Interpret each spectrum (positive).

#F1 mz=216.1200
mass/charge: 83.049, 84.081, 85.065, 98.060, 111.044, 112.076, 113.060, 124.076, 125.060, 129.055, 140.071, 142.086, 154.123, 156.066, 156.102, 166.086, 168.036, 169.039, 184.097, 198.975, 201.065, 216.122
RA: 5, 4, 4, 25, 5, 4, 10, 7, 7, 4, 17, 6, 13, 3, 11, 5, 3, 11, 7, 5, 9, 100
Low-mass fragments fit 142.086 C7H12NO2+, 140.071 C7H10NO2+. tR 2.2 min.

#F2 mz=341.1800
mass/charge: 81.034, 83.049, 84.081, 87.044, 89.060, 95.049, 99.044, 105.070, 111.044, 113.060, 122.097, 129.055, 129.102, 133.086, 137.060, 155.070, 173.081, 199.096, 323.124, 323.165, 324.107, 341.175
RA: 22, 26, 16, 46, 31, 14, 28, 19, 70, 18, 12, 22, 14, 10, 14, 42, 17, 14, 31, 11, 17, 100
Low-mass fragments fit 155.070 C8H11O3+, 133.086 C6H13O3+, 129.102 C6H13N2O+, 129.055 C6H9O3+, 122.097 C8H12N+, 113.060 C6H9O2+, 111.044 C6H7O2+, 105.070 C8H9+, 99.044 C5H7O2+, 95.049 C6H7O+, 89.060 C4H9O2+, 87.044 C4H7O2+, 84.081 C5H10N+, 83.049 C5H7O+, 81.034 C5H5O+. Often a marker: 89.060 (polyethylene glycol unit), 84.081 (lysine or pipecolate immonium); isomers are possible. tR 2.2 min.

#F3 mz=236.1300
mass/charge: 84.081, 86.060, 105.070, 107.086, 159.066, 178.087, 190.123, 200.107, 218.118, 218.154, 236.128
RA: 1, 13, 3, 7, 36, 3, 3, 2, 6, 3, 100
Ion C13H18NO3+, likely [M+H]+ of C13H17NO3; structure open. tR 2.1 min.

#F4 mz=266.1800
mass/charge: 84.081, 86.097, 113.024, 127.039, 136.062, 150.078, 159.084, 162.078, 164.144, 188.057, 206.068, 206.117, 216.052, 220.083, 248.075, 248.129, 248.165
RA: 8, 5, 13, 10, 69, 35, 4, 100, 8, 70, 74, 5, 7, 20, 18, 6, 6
Low-mass fragments fit 86.097 C5H12N+. tR 2.1 min.

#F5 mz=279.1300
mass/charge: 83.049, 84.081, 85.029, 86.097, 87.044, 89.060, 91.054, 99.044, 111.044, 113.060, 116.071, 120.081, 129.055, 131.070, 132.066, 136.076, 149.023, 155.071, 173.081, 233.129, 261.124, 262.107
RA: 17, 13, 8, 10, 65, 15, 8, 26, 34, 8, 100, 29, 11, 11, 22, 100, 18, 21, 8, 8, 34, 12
Tentative formulas, best first: C9H19N4O6+ (score 0.88, explains 90%). The first would be C9H18N4O6 as [M+H]+. Assuming C9H19N4O6+: peaks explained: 136.076 C8H10NO+, 132.066 C5H10NO3+, 131.070 C6H11O3+, 129.055 C6H9O3+, 120.081 C8H10N+, 116.071 C5H10NO2+, 113.060 C6H9O2+, 111.044 C6H7O2+, 99.044 C5H7O2+, 91.054 C7H7+, 89.060 C4H9O2+, 87.044 C4H7O2+, 86.097 C5H12N+, 85.029 C4H5O2+, 84.081 C5H10N+, 83.049 C5H7O+. tR 2.1 min.

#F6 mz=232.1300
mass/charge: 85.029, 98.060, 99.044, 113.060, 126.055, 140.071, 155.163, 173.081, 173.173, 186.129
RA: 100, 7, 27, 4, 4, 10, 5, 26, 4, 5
Low-mass fragments fit 140.071 C7H10NO2+, 99.044 C5H7O2+, 98.060 C5H8NO+, 85.029 C4H5O2+. Tentative formulas, best first: C9H18N3O4+ (score 0.16, explains 78%). tR 2.1 min.

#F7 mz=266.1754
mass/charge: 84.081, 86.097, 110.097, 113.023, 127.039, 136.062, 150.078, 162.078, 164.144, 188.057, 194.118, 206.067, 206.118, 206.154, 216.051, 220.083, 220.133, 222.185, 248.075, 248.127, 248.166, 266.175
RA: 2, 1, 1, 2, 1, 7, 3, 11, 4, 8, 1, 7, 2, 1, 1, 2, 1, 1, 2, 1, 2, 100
Best ion formula, uncertain: C15H24NO3+. A better scan would help confirm this. tR 2.0 min.

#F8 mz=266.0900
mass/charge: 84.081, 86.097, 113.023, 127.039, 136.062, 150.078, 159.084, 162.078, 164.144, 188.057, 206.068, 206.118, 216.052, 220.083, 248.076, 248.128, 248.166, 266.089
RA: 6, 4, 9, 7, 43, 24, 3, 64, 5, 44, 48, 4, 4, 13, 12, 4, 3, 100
Ion C10H12N5O4+, likely [M+H]+ of C10H11N5O4; structure open. Class: Carboxylic acids and derivatives. (p = 0.89). tR 2.1 min.
Fragment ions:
113.023 = C5H5O3+
127.039 = C6H7O3+
136.062 = C5H6N5+
150.078 = C6H8N5+
162.078 = C7H8N5+
188.057 = C8H6N5O+ (C2H6O3 lost)
206.068 = C8H8N5O2+ (C2H4O2 lost)
216.052 = C9H6N5O2+ (CH6O2 lost)
220.083 = C9H10N5O2+ (CH2O2 lost)
266.089 = C10H12N5O4+ (precursor)

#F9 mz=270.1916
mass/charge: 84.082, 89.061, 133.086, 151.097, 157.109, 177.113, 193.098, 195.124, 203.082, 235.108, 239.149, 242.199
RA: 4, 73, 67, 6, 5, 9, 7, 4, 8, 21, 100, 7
Ion C11H28NO6+, likely [M+NH4]+ of C11H24O6; structure open. (p = 0.76). tR 2.4 min.
Fragment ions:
133.086 = C6H13O3+
151.097 = C6H15O4+
177.113 = C8H17O4+ (C3H11NO2 lost)
195.124 = C8H19O5+ (C3H9NO lost)
239.149 = C10H23O6+ (CH5N lost)

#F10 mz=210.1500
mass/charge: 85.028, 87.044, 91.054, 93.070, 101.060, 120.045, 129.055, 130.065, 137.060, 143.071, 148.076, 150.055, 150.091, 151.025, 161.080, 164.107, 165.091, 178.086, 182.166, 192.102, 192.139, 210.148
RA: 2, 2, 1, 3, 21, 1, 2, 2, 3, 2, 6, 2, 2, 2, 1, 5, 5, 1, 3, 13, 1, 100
Best ion formula, uncertain: C12H20NO2+. This ion alone may not settle the call. (p = 0.54). tR 2.3 min.
Fragment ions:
85.028 = C4H5O2+
87.044 = C4H7O2+
91.054 = C7H7+
93.070 = C7H9+
101.060 = C5H9O2+
130.065 = C9H8N+ (C3H12O2 lost)
137.060 = C8H9O2+ (C4H11N lost)
148.076 = C9H10NO+ (C3H10O lost)
150.091 = C9H12NO+ (C3H8O lost)
164.107 = C10H14NO+ (C2H6O lost)
165.091 = C10H13O2+ (C2H7N lost)
192.139 = C12H18NO+ (H2O lost)
210.148 = C12H20NO2+ (precursor)

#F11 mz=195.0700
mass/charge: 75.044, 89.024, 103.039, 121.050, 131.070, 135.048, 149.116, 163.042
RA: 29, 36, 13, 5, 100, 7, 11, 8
Ion C7H15O4S+, likely [M+H]+ of C7H14O4S; structure open. (p = 0.83). tR 2.0 min.
Fragment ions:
75.044 = C3H7O2+
89.024 = C3H5O3+
103.039 = C4H7O3+ (C3H8OS lost)
121.050 = C4H9O4+ (C3H6S lost)
131.070 = C6H11O3+ (CH4OS lost)
135.048 = C5H11O2S+ (C2H4O2 lost)
163.042 = C6H11O3S+ (CH4O lost)

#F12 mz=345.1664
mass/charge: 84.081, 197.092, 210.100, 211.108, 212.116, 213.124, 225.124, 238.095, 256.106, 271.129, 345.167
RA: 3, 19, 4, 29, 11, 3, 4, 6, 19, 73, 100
Ion C15H25N2O7+, likely [M+H]+ of C15H24N2O7; structure open. Class: Carboxylic acids and derivatives. (p = 0.88). tR 2.1 min.
Fragment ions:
84.081 = C5H10N+
197.092 = C9H13N2O3+
211.108 = C10H15N2O3+
212.116 = C10H16N2O3+•
213.124 = C10H17N2O3+
225.124 = C11H17N2O3+
256.106 = C11H16N2O5+•
271.129 = C12H19N2O5+ (C3H6O2 lost)
345.167 = C15H25N2O7+ (precursor)

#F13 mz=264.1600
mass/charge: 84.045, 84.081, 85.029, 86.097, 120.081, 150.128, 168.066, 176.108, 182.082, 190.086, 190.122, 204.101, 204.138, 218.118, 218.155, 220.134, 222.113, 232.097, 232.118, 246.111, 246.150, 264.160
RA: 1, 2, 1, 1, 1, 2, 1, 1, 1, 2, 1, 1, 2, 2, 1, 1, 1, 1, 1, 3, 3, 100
Best ion formula, uncertain: C15H22NO3+. A better scan would help confirm this. (p = 0.90). tR 2.2 min.
Fragment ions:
84.045 = C4H6NO+
84.081 = C5H10N+
85.029 = C4H5O2+
86.097 = C5H12N+
120.081 = C8H10N+
150.128 = C10H16N+
168.066 = C8H10NO3+ (C7H12 lost)
176.108 = C11H14NO+ (C4H8O2 lost)
182.082 = C9H12NO3+ (C6H10 lost)
190.086 = C11H12NO2+ (C4H10O lost)
190.122 = C12H16NO+ (C3H6O2 lost)
204.101 = C12H14NO2+ (C3H8O lost)
204.138 = C13H18NO+ (C2H4O2 lost)
218.118 = C13H16NO2+ (C2H6O lost)
218.155 = C14H20NO+ (CH2O2 lost)
220.134 = C13H18NO2+ (C2H4O lost)
222.113 = C12H16NO3+ (C3H6 lost)
246.150 = C15H20NO2+ (H2O lost)
264.160 = C15H22NO3+ (precursor)

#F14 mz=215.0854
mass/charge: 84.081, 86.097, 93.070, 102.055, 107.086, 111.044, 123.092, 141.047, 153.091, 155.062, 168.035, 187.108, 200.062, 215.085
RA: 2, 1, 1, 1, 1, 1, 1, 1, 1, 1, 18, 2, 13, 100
Low-mass fragments fit 123.092 C7H11N2+, 107.086 C8H11+, 102.055 C4H8NO2+, 93.070 C7H9+, 86.097 C5H12N+, 84.081 C5H10N+. Tentative formulas, best first: C9H15N2O2S+ (score 0.40, explains 86%). tR 2.1 min.

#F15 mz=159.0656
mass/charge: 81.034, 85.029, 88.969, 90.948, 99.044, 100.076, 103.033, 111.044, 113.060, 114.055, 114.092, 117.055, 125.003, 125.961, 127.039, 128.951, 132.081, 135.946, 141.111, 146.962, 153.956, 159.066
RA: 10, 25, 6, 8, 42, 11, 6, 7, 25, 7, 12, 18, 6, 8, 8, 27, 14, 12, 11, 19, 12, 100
Ion C7H11O4+, likely [M+H]+ of C7H10O4; structure open. tR 2.5 min.

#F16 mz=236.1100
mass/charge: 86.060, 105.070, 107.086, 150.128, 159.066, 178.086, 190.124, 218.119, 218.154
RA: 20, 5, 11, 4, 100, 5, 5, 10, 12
Low-mass fragments fit 107.086 C8H11+, 86.060 C4H8NO+. tR 2.1 min.

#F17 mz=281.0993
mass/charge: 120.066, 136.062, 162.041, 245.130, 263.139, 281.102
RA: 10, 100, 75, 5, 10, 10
[M+H]+ of C10H12N6O4; best candidate, uncertain: 3-hydroxy-2-(7H-purin-6-ylcarbamoylamino)butanoic acid, CC(O)C(NC(=O)Nc1ncnc2nc[nH]c12)C(=O)O. (p = 0.65). tR 2.3 min.
Fragment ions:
120.066 = C4H10NO3+
136.062 = C5H6N5+
162.041 = C6H4N5O+
281.102 = C10H13N6O4+ (precursor)
Structure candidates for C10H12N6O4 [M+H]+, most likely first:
0.65 3-hydroxy-2-(7H-purin-6-ylcarbamoylamino)butanoic acid, CC(O)C(NC(=O)Nc1ncnc2nc[nH]c12)C(=O)O
0.35 not listed

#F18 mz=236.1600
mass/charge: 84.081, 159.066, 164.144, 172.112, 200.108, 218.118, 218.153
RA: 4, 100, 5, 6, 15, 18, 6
Not annotated. tR 2.3 min.

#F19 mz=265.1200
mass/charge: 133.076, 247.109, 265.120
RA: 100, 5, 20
Best ion formula, uncertain: C13H17N2O4+. A better scan would help confirm this. (p = 0.60). tR 2.3 min.
Fragment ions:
133.076 = C8H9N2+
247.109 = C13H15N2O3+ (H2O lost)
265.120 = C13H17N2O4+ (precursor)

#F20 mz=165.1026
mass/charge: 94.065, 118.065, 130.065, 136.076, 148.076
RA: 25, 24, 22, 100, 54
Likely Kynuramine, NCCC(=O)c1ccccc1N (C9H12N2O, [M+H]+). Class: Organooxygen compounds. (p = 0.80). tR 2.0 min.
Fragment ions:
94.065 = C6H8N+ (*c1ccccc1N)
118.065 = C8H8N+ (CH5NO lost)
130.065 = C9H8N+ (H2O + NH3 lost)
136.076 = C8H10NO+ (CH3N lost)
148.076 = C9H10NO+ (NH3 lost)
Structure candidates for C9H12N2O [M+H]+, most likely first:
0.80 Kynuramine, NCCC(=O)c1ccccc1N
0.20 not listed

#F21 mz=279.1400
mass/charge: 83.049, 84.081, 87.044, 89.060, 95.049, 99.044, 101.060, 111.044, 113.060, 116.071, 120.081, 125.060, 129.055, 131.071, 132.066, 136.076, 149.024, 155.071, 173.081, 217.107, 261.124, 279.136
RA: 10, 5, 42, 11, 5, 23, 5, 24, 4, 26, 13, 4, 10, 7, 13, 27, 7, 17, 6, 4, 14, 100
Low-mass fragments fit 125.060 C7H9O2+, 113.060 C6H9O2+, 111.044 C6H7O2+, 101.060 C5H9O2+, 99.044 C5H7O2+, 95.049 C6H7O+, 89.060 C4H9O2+, 87.044 C4H7O2+, 83.049 C5H7O+. Often a marker: 89.060 (polyethylene glycol unit); isomers are possible. tR 2.2 min.

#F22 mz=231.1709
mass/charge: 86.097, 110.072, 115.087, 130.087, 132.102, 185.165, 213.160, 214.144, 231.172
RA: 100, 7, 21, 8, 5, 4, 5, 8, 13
Ion C11H23N2O3+, likely [M+H]+ of C11H22N2O3; structure open. Class: Carboxylic acids and derivatives. (p = 0.92). tR 2.4 min.
Fragment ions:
86.097 = C5H12N+
115.087 = C5H11N2O+
130.087 = C6H12NO2+
132.102 = C6H14NO2+ (C5H9NO lost)
185.165 = C10H21N2O+ (CH2O2 lost)
213.160 = C11H21N2O2+ (H2O lost)
214.144 = C11H20NO3+ (NH3 lost)
231.172 = C11H23N2O3+ (precursor)
Structure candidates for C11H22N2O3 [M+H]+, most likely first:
0.06 CCCCNCC(=O)NC(C(=O)O)C(C)C
0.04 Leucylvaline, CC(C)CC(N)C(=O)NC(C(=O)O)C(C)C
0.90 not listed

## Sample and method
Source given for the study: environmental samples
MS platform: Q Exactive
Extract: solid-phase extraction (PPL)
Material: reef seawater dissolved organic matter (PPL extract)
Setting: coral reef, Moorea
Title: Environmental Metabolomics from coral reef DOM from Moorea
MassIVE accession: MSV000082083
